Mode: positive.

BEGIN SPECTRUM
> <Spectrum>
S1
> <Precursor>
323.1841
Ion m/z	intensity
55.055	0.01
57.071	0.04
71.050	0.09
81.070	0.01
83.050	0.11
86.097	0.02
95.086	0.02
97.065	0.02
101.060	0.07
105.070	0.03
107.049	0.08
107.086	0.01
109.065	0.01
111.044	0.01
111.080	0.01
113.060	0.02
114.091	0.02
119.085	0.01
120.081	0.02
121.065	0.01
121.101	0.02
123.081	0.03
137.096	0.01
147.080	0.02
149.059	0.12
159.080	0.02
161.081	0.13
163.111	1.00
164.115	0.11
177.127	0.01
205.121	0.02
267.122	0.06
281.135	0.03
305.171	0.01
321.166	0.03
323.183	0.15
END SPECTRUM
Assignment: Small ions: 107.049 C7H7O+, 101.060 C5H9O2+, 83.050 C5H7O+, 71.050 C4H7O+. Formula: undetermined. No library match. Retention 12.6 min.

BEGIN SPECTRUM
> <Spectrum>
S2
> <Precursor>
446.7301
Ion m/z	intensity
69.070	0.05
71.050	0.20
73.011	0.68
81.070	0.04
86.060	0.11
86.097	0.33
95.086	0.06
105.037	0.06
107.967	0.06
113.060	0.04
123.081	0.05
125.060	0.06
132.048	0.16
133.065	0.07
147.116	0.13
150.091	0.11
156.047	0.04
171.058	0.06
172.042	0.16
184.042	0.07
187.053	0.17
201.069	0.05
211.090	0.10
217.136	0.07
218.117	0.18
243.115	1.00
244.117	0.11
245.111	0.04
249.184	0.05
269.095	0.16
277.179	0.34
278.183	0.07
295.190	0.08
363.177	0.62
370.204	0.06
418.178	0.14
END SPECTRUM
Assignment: Small ions: 95.086 C7H11+, 86.097 C5H12N+, 86.060 C4H8NO+, 71.050 C4H7O+. Possible markers: 86.097 (leucine or isoleucine immonium). Formula: undetermined. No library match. Retention 12.6 min.

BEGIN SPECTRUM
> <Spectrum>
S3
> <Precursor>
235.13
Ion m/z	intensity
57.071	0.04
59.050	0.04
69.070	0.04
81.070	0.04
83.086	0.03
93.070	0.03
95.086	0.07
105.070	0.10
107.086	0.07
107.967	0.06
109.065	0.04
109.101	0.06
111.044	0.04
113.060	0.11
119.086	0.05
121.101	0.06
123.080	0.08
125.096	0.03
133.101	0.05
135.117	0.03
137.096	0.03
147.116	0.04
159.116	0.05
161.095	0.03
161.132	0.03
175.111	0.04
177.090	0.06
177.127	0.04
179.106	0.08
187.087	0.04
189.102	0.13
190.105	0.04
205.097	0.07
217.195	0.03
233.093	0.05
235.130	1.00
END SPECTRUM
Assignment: Small ions: 135.117 C10H15+, 121.101 C9H13+, 113.060 C6H9O2+, 109.101 C8H13+, 109.065 C7H9O+, 107.086 C8H11+, 95.086 C7H11+, 93.070 C7H9+, 83.086 C6H11+, 81.070 C6H9+, 69.070 C5H9+, 59.050 C3H7O+, 57.071 C4H9+. Formula: undetermined. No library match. Retention 12.6 min.

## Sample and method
Organism or sample type: Nostoc punctiforme
Mass spectrometer: Q Exactive
Preparation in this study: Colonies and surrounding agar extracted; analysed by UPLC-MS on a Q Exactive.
Extract: colony and surrounding agar
Strain: ATCC 29133 (PCC 73102)
Medium: BG110 agar (no nitrogen)
Genotype: wild type
Data set: Nostoc punctiforme ATCC 29133
Accession: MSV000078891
